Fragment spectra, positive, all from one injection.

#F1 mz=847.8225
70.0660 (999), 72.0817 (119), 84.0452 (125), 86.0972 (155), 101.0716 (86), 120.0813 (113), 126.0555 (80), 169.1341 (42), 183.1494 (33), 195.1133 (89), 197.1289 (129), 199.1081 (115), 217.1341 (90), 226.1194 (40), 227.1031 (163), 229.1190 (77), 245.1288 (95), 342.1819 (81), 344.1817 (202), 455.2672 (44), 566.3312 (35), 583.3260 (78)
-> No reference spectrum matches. No confident formula. By mass alone: 126.0555 C6H8NO2+, 120.0813 C8H10N+, 101.0716 C4H9N2O+, 86.0972 C5H12N+, 84.0452 C4H6NO+. Commonly read as 86.0972 (leucine or isoleucine immonium), though other structures fit. RT = 761 s

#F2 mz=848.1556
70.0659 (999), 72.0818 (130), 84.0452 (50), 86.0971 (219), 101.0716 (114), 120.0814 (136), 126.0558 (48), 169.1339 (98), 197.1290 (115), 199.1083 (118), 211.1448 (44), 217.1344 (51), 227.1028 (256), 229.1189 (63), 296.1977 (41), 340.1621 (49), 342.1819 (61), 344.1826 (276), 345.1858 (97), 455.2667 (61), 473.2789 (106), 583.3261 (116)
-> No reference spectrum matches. No confident formula. By mass alone: 169.1339 C9H17N2O+, 120.0814 C8H10N+, 101.0716 C4H9N2O+, 86.0971 C5H12N+, 84.0452 C4H6NO+. Commonly read as 86.0971 (leucine or isoleucine immonium), though other structures fit. RT = 761 s

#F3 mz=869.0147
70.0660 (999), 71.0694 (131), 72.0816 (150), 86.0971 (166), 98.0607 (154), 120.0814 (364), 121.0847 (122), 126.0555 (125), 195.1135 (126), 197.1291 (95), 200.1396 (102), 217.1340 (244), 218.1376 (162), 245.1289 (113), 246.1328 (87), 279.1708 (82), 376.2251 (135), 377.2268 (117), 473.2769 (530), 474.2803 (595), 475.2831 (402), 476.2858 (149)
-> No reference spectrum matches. No confident formula. By mass alone: 126.0555 C6H8NO2+, 120.0814 C8H10N+, 98.0607 C5H8NO+, 86.0971 C5H12N+. Commonly read as 120.0814 (phenylalanine immonium), 86.0971 (leucine or isoleucine immonium), though other structures fit. RT = 763 s

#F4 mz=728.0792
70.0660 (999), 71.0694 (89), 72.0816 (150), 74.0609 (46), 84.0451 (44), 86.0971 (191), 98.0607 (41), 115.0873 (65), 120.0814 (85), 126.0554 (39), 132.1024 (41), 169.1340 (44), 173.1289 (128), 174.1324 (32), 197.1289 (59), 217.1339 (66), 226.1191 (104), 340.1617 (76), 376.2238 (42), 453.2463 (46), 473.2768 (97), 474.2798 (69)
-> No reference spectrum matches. No confident formula. By mass alone: 173.1289 C8H17N2O2+, 120.0814 C8H10N+, 115.0873 C5H11N2O+, 86.0971 C5H12N+. Commonly read as 86.0971 (leucine or isoleucine immonium), though other structures fit. RT = 765 s

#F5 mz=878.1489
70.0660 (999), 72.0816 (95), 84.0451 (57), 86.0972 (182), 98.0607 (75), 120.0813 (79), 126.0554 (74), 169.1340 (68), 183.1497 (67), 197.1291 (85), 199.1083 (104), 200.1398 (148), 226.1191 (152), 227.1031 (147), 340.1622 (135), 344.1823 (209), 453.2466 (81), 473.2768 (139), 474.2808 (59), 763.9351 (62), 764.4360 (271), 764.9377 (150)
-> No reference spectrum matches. No confident formula. By mass alone: 169.1340 C9H17N2O+, 126.0554 C6H8NO2+, 120.0813 C8H10N+, 98.0607 C5H8NO+, 86.0972 C5H12N+, 84.0451 C4H6NO+. Commonly read as 86.0972 (leucine or isoleucine immonium), though other structures fit. RT = 763 s

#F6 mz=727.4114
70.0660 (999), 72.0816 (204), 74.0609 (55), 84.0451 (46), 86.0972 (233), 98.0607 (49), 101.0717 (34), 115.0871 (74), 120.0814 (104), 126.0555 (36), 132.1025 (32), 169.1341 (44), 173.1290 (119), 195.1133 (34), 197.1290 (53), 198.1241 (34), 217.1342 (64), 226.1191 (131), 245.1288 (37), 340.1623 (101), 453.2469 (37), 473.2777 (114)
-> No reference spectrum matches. No confident formula. By mass alone: 173.1290 C8H17N2O2+, 120.0814 C8H10N+, 115.0871 C5H11N2O+, 86.0972 C5H12N+, 74.0609 C3H8NO+. Commonly read as 86.0972 (leucine or isoleucine immonium), though other structures fit. RT = 752 s

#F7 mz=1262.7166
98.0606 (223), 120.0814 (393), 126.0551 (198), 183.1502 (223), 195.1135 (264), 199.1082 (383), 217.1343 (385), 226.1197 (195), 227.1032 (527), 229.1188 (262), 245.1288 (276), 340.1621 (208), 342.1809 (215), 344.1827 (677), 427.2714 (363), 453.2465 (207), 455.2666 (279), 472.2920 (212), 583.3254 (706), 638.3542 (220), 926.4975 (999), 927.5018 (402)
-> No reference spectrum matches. No confident formula. By mass alone: 126.0551 C6H8NO2+, 120.0814 C8H10N+, 98.0606 C5H8NO+. Commonly read as 120.0814 (phenylalanine immonium), though other structures fit. RT = 752 s

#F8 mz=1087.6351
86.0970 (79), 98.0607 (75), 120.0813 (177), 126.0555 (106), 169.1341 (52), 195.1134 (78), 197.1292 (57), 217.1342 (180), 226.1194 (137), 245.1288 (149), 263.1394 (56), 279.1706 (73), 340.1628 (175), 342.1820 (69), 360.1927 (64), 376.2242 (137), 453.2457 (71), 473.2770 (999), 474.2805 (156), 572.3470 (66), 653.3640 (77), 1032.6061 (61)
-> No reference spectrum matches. No confident formula. By mass alone: 169.1341 C9H17N2O+, 126.0555 C6H8NO2+, 120.0813 C8H10N+, 98.0607 C5H8NO+, 86.0970 C5H12N+. Commonly read as 120.0813 (phenylalanine immonium), though other structures fit. RT = 755 s

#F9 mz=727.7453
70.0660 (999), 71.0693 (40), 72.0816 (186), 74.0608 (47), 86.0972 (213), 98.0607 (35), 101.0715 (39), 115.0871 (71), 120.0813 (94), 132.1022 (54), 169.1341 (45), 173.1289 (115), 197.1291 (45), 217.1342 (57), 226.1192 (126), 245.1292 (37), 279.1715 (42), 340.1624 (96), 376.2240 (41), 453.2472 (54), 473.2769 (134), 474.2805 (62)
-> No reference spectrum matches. No confident formula. By mass alone: 173.1289 C8H17N2O2+, 132.1022 C6H14NO2+, 120.0813 C8H10N+, 115.0871 C5H11N2O+, 86.0972 C5H12N+. Commonly read as 86.0972 (leucine or isoleucine immonium), though other structures fit. RT = 754 s

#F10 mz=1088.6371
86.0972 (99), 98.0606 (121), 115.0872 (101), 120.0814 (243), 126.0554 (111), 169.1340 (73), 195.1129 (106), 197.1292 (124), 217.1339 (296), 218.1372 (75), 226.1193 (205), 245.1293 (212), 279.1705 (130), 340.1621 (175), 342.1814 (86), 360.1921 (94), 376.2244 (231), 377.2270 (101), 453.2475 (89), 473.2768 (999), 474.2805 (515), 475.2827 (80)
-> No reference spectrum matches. No confident formula. By mass alone: 169.1340 C9H17N2O+, 126.0554 C6H8NO2+, 120.0814 C8H10N+, 115.0872 C5H11N2O+, 98.0606 C5H8NO+, 86.0972 C5H12N+. Commonly read as 120.0814 (phenylalanine immonium), though other structures fit. RT = 759 s

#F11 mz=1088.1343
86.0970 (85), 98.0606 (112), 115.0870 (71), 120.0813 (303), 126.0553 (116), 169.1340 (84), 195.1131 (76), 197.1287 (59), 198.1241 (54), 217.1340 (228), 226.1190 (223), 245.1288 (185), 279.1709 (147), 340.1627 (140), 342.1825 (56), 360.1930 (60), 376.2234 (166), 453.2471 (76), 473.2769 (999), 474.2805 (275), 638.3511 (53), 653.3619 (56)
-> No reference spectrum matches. No confident formula. By mass alone: 169.1340 C9H17N2O+, 126.0553 C6H8NO2+, 120.0813 C8H10N+, 115.0870 C5H11N2O+, 98.0606 C5H8NO+, 86.0970 C5H12N+. Commonly read as 120.0813 (phenylalanine immonium), though other structures fit. RT = 754 s

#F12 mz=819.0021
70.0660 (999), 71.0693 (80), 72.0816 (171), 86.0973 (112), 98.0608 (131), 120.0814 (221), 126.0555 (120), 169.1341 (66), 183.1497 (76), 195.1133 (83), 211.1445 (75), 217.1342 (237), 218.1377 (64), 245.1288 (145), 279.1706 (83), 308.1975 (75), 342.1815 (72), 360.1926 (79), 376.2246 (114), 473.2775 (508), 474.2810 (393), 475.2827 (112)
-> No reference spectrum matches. No confident formula. By mass alone: 169.1341 C9H17N2O+, 126.0555 C6H8NO2+, 120.0814 C8H10N+, 98.0608 C5H8NO+, 86.0973 C5H12N+, 72.0816 C4H10N+. Commonly read as 120.0814 (phenylalanine immonium), though other structures fit. RT = 757 s

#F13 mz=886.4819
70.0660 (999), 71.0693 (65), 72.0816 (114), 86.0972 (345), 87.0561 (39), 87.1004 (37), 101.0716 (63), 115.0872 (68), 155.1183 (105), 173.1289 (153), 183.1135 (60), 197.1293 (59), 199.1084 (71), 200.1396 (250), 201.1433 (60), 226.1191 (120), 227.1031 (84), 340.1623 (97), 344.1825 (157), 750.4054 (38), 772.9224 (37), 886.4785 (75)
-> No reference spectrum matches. No confident formula. By mass alone: 173.1289 C8H17N2O2+, 155.1183 C8H15N2O+, 115.0872 C5H11N2O+, 101.0716 C4H9N2O+, 86.0972 C5H12N+. Commonly read as 86.0972 (leucine or isoleucine immonium), though other structures fit. RT = 764 s

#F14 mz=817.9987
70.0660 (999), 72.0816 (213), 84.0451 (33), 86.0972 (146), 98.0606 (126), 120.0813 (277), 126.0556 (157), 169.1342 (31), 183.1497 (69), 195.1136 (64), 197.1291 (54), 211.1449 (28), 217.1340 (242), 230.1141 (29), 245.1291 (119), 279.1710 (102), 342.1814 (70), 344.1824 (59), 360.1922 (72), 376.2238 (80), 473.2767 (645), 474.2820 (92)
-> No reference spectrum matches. No confident formula. By mass alone: 126.0556 C6H8NO2+, 120.0813 C8H10N+, 98.0606 C5H8NO+, 86.0972 C5H12N+. Commonly read as 120.0813 (phenylalanine immonium), though other structures fit. RT = 752 s

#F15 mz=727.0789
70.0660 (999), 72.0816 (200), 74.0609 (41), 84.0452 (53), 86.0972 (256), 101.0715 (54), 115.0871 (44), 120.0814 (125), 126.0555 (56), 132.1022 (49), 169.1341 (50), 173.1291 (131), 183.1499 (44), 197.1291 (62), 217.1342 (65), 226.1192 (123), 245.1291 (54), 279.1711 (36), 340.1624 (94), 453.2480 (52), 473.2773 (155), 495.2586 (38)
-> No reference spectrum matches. No confident formula. By mass alone: 173.1291 C8H17N2O2+, 169.1341 C9H17N2O+, 126.0555 C6H8NO2+, 120.0814 C8H10N+, 101.0715 C4H9N2O+, 86.0972 C5H12N+, 84.0452 C4H6NO+. Commonly read as 86.0972 (leucine or isoleucine immonium), though other structures fit. RT = 753 s

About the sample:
Source: Bacillus simplex
Mass spectrometer: Q Exactive
Preparation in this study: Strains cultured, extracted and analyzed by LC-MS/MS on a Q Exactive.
Strain: TAGEM15-70-B13
Data set: Tiny Earth JGI strains Batch 1
